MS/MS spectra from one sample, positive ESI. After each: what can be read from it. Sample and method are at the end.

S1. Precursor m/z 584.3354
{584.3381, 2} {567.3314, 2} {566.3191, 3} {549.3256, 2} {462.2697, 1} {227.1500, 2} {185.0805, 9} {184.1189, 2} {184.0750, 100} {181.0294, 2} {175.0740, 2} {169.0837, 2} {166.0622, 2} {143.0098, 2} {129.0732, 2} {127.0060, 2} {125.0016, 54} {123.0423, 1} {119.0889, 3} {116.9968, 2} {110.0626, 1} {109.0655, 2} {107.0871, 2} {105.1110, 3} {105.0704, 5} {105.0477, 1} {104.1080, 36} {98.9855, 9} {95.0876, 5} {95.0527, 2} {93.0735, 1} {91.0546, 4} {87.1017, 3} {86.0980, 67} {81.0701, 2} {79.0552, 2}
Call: A weak lead: LPC 22:6;O, C30H50NO8P, [M+H]+. Estimated probability 0.58. RT = 159 s.
Peaks:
- 86.0980 = C5H12N+
- 98.9855 = H4O4P+
- 104.1080 = C5H14NO+
- 105.0704 = C8H9+
- 584.3381 = C30H51NO8P+ precursor

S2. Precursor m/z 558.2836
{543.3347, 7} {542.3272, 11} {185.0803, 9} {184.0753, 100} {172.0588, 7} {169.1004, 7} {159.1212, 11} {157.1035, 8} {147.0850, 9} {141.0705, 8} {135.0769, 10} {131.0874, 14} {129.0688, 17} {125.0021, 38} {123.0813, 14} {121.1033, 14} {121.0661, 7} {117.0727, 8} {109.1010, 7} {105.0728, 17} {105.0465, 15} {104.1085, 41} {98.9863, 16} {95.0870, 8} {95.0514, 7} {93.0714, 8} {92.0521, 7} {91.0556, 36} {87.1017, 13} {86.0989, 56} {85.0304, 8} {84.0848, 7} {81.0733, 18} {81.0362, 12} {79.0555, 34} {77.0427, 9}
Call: By mass alone: 141.0705 C11H9+, 104.1085 C5H14NO+, 95.0870 C7H11+, 93.0714 C7H9+, 79.0555 C6H7+. Often a marker: 104.1085 (choline); isomers are possible. RT = 159 s

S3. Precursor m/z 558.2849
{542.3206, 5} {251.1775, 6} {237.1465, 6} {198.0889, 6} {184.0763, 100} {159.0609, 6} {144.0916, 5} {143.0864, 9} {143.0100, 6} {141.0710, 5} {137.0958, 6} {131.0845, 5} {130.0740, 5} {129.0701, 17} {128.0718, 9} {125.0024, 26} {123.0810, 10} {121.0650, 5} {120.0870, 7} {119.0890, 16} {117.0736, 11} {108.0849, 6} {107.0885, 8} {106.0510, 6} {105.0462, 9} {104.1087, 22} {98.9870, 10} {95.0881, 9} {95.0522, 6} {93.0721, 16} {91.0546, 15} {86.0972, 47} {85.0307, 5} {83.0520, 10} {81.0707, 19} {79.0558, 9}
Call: By mass alone: 143.0864 C11H11+, 129.0701 C10H9+, 128.0718 C6H10NO2+, 91.0546 C7H7+, 86.0972 C5H12N+, 81.0707 C6H9+. Often a marker: 86.0972 (leucine or isoleucine immonium); isomers are possible. RT = 160 s

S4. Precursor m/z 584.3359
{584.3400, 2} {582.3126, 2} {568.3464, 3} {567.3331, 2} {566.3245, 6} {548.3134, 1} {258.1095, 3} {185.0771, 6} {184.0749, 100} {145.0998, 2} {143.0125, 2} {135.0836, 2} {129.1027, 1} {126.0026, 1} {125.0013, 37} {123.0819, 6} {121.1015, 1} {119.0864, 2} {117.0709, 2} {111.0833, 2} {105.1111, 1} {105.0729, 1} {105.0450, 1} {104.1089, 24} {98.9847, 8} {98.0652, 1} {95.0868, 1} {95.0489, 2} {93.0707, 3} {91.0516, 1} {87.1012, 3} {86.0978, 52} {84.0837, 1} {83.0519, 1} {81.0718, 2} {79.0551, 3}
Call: A weak lead: LPC 22:6;O, C30H50NO8P, [M+H]+. Estimated probability 0.58. RT = 161 s.
Peaks:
- 86.0978 = C5H12N+
- 98.9847 = H4O4P+
- 123.0819 = C8H11O+
- 566.3245 = C30H49NO7P+ loss of H2O
- 584.3400 = C30H51NO8P+ precursor

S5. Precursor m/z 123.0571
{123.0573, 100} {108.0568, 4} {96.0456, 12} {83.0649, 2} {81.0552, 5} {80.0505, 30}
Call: Mass differences fit HCN to 96.0456, HNCO to 80.0505. By mass alone: 96.0456 C5H6NO+, 80.0505 C5H6N+. RT = 161 s

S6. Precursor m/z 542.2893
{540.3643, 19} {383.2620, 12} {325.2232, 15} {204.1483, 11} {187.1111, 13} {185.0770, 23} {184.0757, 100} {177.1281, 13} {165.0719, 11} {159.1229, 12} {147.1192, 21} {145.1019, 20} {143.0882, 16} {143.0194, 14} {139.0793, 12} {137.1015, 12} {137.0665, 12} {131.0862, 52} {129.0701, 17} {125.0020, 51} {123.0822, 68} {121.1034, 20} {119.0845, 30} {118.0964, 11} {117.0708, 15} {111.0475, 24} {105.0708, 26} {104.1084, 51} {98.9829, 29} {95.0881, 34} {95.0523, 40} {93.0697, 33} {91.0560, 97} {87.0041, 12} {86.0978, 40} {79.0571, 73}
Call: By mass alone: 159.1229 C6H15N4O+, 145.1019 C11H13+, 131.0862 C10H11+, 129.0701 C10H9+, 118.0964 C4H12N3O+, 117.0708 C9H9+, 105.0708 C8H9+, 104.1084 C5H14NO+, 86.0978 C5H12N+. Often a marker: 104.1084 (choline); isomers are possible. RT = 161 s

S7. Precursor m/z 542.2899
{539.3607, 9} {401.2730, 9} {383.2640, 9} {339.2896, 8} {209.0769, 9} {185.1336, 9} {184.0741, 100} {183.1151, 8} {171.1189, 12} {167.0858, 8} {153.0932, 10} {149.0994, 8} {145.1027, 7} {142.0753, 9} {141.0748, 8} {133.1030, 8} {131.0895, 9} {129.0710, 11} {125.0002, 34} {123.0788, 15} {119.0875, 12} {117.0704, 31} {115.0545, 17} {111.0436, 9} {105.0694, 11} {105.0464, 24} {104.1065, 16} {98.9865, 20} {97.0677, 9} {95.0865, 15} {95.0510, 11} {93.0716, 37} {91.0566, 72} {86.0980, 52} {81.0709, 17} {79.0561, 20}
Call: By mass alone: 129.0710 C10H9+, 117.0704 C9H9+, 115.0545 C9H7+, 104.1065 C5H14NO+, 95.0865 C7H11+, 86.0980 C5H12N+, 81.0709 C6H9+. Often a marker: 104.1065 (choline); isomers are possible. RT = 163 s

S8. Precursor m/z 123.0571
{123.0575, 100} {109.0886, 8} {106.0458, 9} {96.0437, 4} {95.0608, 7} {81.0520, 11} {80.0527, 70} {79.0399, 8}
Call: Ion formula probably C4H12O2P+. May be an in-source fragment. RT = 164 s

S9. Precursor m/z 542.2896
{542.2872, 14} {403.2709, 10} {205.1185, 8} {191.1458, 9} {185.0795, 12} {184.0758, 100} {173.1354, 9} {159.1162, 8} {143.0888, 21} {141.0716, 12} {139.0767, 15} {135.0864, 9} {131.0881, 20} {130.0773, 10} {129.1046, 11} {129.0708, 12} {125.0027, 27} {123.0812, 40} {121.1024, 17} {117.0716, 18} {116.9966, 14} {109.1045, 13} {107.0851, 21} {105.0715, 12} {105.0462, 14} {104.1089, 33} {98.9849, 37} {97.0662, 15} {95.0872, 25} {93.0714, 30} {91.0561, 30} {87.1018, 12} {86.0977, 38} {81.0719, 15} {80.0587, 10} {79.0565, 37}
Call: By mass alone: 129.0708 C10H9+, 121.1024 C9H13+, 97.0662 C6H9O+, 93.0714 C7H9+, 86.0977 C5H12N+. RT = 164 s

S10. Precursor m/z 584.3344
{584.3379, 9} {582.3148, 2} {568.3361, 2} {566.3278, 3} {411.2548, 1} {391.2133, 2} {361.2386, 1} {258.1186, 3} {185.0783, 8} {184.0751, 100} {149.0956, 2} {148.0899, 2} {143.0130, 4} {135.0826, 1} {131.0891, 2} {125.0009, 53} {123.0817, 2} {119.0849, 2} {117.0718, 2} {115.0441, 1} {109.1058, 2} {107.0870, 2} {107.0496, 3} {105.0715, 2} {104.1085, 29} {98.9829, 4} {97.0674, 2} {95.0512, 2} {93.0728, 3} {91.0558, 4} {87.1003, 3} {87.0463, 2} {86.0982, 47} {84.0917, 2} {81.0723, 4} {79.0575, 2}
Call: A weak lead: LPC 22:6;O, C30H50NO8P, [M+H]+. Estimated probability 0.57. RT = 164 s.
Peaks:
- 91.0558 = C7H7+
- 104.1085 = C5H14NO+
- 584.3379 = C30H51NO8P+ precursor

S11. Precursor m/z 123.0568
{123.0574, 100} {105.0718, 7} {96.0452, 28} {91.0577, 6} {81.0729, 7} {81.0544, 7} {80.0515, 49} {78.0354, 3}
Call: Ion formula probably C4H12O2P+. May be an in-source fragment. RT = 165 s

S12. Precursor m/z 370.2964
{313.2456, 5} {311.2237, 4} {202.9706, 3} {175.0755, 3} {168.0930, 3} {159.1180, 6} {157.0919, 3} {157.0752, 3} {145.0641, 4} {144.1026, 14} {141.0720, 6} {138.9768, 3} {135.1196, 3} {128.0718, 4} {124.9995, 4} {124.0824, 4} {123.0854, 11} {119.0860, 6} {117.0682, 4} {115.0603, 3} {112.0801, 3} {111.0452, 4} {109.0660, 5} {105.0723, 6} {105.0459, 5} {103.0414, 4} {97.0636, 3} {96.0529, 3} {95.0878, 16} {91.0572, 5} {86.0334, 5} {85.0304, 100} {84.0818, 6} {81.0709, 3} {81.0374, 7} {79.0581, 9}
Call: Composition C21H40NO4+; not identified further. Some main peaks are unassigned, so the spectrum may be mixed. RT = 167 s

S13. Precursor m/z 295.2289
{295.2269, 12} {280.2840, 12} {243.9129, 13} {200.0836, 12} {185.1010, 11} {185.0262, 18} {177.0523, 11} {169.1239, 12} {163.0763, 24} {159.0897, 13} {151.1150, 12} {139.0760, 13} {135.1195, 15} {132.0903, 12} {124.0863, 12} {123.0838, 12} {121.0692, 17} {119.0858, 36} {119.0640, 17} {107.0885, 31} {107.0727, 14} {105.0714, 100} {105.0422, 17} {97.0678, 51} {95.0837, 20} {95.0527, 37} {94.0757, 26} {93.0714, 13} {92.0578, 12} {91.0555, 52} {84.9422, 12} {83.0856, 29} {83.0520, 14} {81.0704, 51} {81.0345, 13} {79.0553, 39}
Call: Ion formula probably C18H31O3+. Some main peaks are unassigned, so the spectrum may be mixed. RT = 169 s

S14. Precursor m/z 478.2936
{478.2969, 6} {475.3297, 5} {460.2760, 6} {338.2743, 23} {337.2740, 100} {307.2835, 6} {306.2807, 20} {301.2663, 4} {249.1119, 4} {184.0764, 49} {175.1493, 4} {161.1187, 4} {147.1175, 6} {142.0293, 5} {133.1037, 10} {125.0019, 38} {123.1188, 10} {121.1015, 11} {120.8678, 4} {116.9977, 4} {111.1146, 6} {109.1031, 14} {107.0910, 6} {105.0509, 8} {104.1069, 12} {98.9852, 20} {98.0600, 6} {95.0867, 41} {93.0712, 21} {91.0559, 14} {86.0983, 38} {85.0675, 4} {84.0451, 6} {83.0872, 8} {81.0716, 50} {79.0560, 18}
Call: Ion formula probably C23H45NO7P+. Likely class: Glycerophospholipids. Estimated probability 0.74. RT = 173 s.
Peaks:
- 84.0451 = C4H6NO+
- 93.0712 = C7H9+
- 95.0867 = C7H11+
- 98.0600 = C5H8NO+
- 98.9852 = H4O4P+
- 104.1069 = C5H14NO+
- 121.1015 = C9H13+
- 147.1175 = C11H15+
- 161.1187 = C8H17O3+
- 175.1493 = C13H19+
- 184.0764 = C12H10NO+
- 306.2807 = C20H36NO+
- 337.2740 = C21H37O3+
- 478.2969 = C23H45NO7P+ precursor

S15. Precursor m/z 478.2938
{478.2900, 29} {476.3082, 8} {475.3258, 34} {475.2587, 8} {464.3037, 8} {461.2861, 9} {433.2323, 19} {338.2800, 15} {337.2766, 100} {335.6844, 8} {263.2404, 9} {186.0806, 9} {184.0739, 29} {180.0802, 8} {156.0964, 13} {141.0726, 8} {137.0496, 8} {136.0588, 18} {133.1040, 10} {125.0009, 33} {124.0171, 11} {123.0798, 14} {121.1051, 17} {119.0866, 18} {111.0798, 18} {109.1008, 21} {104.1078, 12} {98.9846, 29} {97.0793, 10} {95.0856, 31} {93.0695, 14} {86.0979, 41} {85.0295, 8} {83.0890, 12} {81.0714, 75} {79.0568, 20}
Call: Ion formula probably C23H45NO7P+. Estimated probability 0.59. RT = 176 s.
Peaks:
- 81.0714 = C6H9+
- 85.0295 = C4H5O2+
- 86.0979 = C5H12N+
- 93.0695 = C7H9+
- 95.0856 = C7H11+
- 98.9846 = H4O4P+
- 104.1078 = C5H14NO+
- 109.1008 = C8H13+
- 111.0798 = C7H11O+
- 119.0866 = C9H11+
- 123.0798 = C8H11O+
- 184.0739 = C5H15NO4P+
- 337.2766 = C21H37O3+
- 433.2323 = C21H38O7P+ loss of C2H7N
- 478.2900 = C23H45NO7P+ precursor

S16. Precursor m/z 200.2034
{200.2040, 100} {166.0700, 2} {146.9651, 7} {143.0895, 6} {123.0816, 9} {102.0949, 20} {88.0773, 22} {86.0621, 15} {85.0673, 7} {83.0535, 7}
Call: By mass alone: 88.0773 C4H10NO+. RT = 177 s

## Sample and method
Source: Mus musculus
Acquired on: maXis
Preparation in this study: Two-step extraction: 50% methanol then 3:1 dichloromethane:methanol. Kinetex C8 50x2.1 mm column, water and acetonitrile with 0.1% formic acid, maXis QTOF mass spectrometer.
Material: heart tissue
Health: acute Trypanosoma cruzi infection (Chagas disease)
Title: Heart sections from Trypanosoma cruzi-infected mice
